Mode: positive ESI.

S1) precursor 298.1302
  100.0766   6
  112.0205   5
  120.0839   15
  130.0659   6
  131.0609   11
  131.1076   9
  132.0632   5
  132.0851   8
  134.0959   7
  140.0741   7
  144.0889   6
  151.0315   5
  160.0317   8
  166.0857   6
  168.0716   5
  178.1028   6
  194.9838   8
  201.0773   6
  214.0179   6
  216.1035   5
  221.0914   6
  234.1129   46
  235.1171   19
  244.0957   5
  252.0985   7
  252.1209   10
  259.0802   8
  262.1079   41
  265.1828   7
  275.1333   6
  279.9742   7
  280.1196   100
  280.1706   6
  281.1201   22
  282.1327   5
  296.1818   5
Likely formula C14H19NO6 ([M+H]+, ion C14H20NO6+). (p = 0.77). RT = 38 s.
Peak formulas, by exact mass: 100.0766 C5H10NO+; 130.0659 C9H8N+; 131.1076 C7H15O2+; 134.0959 C9H12N+; 166.0857 C9H12NO2+; 201.0773 C9H13O5+ (C5H7NO lost); 216.1035 C13H14NO2+ (CH6O4 lost); 234.1129 C13H16NO3+ (CH2O2 + H2O lost); 244.0957 C14H14NO3+ (3 H2O lost); 262.1079 C14H16NO4+ (2 H2O lost); 280.1196 C14H18NO5+ (H2O lost)

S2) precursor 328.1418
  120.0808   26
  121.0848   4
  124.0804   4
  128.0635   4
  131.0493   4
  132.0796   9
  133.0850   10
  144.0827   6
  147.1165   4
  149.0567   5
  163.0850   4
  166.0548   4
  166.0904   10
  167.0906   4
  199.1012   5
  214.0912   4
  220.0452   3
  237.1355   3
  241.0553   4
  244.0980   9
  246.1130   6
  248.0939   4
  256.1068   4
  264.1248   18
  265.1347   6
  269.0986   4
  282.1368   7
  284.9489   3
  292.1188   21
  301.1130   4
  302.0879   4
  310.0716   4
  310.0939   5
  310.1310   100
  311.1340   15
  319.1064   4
Best ion formula, uncertain: C15H22NO7+. (p = 0.53). RT = 38 s.
Peak formulas, by exact mass: 120.0808 C8H10N+; 132.0796 C9H10N+; 133.0850 C6H13O3+; 214.0912 C6H16NO7+; 244.0980 C14H14NO3+ (CH8O4 lost); 246.1130 C14H16NO3+ (CH6O4 lost); 264.1248 C14H18NO4+ (CH2O2 + H2O lost); 292.1188 C15H18NO5+ (2 H2O lost); 310.1310 C15H20NO6+ (H2O lost)

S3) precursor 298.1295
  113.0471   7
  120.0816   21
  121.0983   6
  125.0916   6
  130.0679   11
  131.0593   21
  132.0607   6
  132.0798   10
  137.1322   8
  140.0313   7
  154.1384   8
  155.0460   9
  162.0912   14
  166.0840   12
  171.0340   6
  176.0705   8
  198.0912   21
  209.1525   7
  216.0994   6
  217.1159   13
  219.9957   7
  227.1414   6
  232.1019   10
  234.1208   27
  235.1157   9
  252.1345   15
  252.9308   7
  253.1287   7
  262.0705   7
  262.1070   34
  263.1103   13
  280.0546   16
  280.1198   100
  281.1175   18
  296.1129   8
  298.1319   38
Best ion formula, uncertain: C14H20NO6+. (p = 0.53). RT = 38 s.
Peak formulas, by exact mass: 120.0816 C8H10N+; 132.0798 C9H10N+; 137.1322 C10H17+; 162.0912 C10H12NO+; 176.0705 C10H10NO2+; 198.0912 C13H12NO+; 262.1070 C14H16NO4+ (2 H2O lost); 280.1198 C14H18NO5+ (H2O lost); 298.1319 precursor

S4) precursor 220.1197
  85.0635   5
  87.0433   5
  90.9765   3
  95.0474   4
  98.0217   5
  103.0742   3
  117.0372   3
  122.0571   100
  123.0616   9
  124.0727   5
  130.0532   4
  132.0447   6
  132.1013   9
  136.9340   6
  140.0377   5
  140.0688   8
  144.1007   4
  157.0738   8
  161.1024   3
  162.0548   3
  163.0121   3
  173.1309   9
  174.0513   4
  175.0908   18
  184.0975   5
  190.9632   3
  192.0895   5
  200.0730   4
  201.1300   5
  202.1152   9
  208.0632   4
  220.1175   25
The ion is C9H18NO5+. A better scan would help confirm this. (p = 0.90). RT = 38 s.
Peak formulas, by exact mass: 87.0433 C4H7O2+; 132.0447 C8H6NO+ (CH12O4 lost); 132.1013 C6H14NO2+ (C3H4O3 lost); 184.0975 C9H14NO3+ (2 H2O lost); 220.1175 precursor

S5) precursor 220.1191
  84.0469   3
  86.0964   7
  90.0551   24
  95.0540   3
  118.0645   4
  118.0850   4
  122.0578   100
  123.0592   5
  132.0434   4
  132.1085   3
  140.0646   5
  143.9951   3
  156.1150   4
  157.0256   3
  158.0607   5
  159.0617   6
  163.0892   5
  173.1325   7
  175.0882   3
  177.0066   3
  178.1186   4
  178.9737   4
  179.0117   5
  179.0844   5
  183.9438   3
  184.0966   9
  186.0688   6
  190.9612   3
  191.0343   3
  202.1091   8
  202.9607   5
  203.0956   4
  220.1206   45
[M+H]+ of C9H17NO5, probably pantothenic acid, CC(C)(CO)C(O)C(=O)NCCC(=O)O. Class: Organooxygen compounds. A better scan would help confirm this. (p = 0.80). RT = 39 s.
Chance of each structure for C9H17NO5 [M+H]+: 0.80 pantothenic acid, CC(C)(CO)C(O)C(=O)NCCC(=O)O; 0.20 not listed
Peak formulas, by exact mass: 86.0964 C5H12N+; 90.0551 C3H8NO2+; 184.0966 C9H14NO3+ (2 H2O lost); 202.1091 C9H16NO4+ (H2O lost); 220.1206 precursor

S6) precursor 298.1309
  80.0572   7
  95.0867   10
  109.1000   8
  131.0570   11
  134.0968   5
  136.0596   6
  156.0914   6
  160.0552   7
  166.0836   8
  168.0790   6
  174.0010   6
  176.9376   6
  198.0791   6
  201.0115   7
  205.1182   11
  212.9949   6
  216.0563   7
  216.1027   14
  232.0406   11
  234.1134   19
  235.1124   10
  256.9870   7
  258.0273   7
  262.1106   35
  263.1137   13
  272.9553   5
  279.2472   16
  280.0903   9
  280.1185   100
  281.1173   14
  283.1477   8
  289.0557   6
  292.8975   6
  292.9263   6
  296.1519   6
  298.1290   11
Best ion formula, uncertain: C14H20NO6+. A better scan would help confirm this. (p = 0.88). RT = 39 s.
Peak formulas, by exact mass: 95.0867 C7H11+; 109.1000 C8H13+; 134.0968 C9H12N+; 136.0596 C4H10NO4+; 216.1027 C13H14NO2+ (CH6O4 lost); 234.1134 C13H16NO3+ (CH2O2 + H2O lost); 280.1185 C14H18NO5+ (H2O lost); 298.1290 precursor

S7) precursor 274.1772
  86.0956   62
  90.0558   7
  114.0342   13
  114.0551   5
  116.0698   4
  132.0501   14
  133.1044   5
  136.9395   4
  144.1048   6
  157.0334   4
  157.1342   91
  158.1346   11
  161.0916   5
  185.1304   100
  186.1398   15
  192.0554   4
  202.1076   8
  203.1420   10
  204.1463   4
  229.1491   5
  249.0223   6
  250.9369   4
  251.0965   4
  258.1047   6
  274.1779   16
Likely formula C12H23N3O4 ([M+H]+, ion C12H24N3O4+). A better scan would help confirm this. (p = 0.82). RT = 43 s.
Chance of each structure for C12H23N3O4 [M+H]+: 0.26 Ala-Leu-Ala, CC(C)CC(NC(=O)C(C)N)C(=O)NC(C)C(=O)O; 0.15 Leu-Ala-Ala, CC(C)CC(N)C(=O)NC(C)C(=O)NC(C)C(=O)O; 0.09 Ile-Ala-Ala, CCC(C)C(N)C(=O)NC(C)C(=O)NC(C)C(=O)O; 0.07 Ala-Ile-Ala, CCC(C)C(NC(=O)C(C)N)C(=O)NC(C)C(=O)O; 0.43 not listed
Peak formulas, by exact mass: 86.0956 C5H12N+; 90.0558 C3H8NO2+; 114.0551 C5H8NO2+; 157.1342 C8H17N2O+; 161.0916 C6H13N2O3+; 202.1076 C9H16NO4+ (C3H8N2 lost); 274.1779 precursor

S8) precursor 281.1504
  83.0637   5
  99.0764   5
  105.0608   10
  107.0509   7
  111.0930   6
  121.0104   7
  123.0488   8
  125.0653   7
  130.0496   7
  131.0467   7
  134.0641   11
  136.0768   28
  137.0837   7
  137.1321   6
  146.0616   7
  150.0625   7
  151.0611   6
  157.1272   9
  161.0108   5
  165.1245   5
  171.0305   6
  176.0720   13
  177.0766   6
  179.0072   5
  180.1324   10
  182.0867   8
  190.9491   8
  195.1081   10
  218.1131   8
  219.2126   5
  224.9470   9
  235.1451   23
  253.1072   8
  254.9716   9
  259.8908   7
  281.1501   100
Likely formula C14H20N2O4 ([M+H]+, ion C14H21N2O4+). RT = 43 s

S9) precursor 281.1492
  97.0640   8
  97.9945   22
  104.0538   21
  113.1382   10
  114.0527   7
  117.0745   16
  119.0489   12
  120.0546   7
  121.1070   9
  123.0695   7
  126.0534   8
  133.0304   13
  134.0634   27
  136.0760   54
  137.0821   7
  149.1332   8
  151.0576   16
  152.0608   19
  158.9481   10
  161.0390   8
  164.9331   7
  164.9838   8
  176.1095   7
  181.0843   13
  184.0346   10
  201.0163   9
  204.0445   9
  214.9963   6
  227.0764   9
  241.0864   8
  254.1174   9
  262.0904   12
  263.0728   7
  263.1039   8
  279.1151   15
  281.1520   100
Best ion formula, uncertain: C14H21N2O4+. A better scan would help confirm this. RT = 46 s

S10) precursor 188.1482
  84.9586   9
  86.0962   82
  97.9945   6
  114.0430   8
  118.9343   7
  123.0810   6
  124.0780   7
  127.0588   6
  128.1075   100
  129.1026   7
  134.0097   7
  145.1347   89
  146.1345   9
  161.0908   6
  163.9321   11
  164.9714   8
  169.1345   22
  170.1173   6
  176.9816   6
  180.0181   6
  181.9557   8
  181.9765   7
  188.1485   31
Fragments with one fitting formula: 86.0962 C5H12N+. No confident formula. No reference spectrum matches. RT = 50 s

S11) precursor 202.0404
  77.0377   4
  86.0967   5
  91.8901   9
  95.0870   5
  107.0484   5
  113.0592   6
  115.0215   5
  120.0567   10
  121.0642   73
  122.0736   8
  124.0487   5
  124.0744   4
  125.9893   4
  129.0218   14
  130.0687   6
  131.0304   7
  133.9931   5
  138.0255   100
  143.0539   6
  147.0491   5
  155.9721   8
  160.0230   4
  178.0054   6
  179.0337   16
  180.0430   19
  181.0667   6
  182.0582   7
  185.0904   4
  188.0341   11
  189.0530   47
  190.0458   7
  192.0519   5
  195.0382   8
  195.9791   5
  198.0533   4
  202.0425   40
Precursor loses CH2O2 + H2O to 138.0255. No confident formula. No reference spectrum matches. RT = 57 s

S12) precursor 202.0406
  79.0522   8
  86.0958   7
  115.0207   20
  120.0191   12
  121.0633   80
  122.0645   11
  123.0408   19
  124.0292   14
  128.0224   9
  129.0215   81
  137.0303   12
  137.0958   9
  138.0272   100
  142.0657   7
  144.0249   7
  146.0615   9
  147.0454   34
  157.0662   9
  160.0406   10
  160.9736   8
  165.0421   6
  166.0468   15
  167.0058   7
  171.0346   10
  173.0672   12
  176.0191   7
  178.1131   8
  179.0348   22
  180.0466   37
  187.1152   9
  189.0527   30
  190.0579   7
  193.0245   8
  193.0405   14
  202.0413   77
Fragments with one fitting formula: 142.0657 C10H8N+. No confident formula. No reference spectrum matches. RT = 59 s

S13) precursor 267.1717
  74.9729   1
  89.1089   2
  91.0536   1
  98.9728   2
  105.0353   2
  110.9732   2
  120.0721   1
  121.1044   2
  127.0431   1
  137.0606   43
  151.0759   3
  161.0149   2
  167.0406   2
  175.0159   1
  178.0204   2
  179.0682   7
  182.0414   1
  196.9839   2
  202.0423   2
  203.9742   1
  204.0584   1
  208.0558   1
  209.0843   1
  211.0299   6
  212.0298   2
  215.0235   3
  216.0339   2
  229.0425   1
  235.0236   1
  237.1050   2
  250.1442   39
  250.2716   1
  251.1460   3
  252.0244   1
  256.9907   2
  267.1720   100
Likely formula C14H22N2O3 ([M+H]+, ion C14H23N2O3+). A better scan would help confirm this. (p = 0.78). RT = 61 s.
Chance of each structure for C14H22N2O3 [M+H]+: 0.12 COc1cc(CCC(=O)NCCCCN)ccc1O; 0.88 not listed
Peak formulas, by exact mass: 137.0606 C8H9O2+; 151.0759 C9H11O2+; 250.1442 C14H20NO3+ (NH3 lost); 267.1720 precursor

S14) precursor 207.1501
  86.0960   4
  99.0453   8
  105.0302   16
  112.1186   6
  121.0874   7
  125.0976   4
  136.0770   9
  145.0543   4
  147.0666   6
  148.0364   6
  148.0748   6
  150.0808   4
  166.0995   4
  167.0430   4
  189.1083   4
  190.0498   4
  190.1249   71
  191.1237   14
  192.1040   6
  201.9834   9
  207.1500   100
The ion is C12H19N2O+. A better scan would help confirm this. RT = 67 s

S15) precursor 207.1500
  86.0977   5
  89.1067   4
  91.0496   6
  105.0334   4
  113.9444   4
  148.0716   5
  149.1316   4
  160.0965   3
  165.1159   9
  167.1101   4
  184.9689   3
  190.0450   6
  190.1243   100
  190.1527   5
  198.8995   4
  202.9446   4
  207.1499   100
Best ion formula, uncertain: C12H19N2O+. (p = 0.55). RT = 68 s.
Peak formulas, by exact mass: 86.0977 C5H12N+; 89.1067 C4H13N2+; 105.0334 C7H5O+; 190.1243 C12H16NO+ (NH3 lost); 207.1499 precursor

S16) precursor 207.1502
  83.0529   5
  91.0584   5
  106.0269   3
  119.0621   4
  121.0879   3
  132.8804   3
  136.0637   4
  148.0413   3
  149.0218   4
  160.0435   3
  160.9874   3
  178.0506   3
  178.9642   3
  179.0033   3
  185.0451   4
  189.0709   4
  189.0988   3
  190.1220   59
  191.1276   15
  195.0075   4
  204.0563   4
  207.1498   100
Likely formula C12H18N2O ([M+H]+, ion C12H19N2O+). A better scan would help confirm this. (p = 0.87). RT = 68 s.
Chance of each structure for C12H18N2O [M+H]+: 0.18 N-(4-aminobutyl)-2-phenylacetamide, NCCCCNC(=O)Cc1ccccc1 (in silico); 0.82 not listed
Peak formulas, by exact mass: 190.1220 C12H16NO+ (NH3 lost); 207.1498 precursor

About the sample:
Organism or sample type: Homo sapiens
Instrument: impact
Preparation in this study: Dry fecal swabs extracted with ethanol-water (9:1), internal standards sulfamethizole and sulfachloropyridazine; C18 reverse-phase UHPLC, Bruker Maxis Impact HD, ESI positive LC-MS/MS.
Extract: ethanol-water (9:1)
Clinical group: healthy
Method: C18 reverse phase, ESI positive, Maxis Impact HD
Material: feces
Time: day 18
Title: Malawi Legume Study
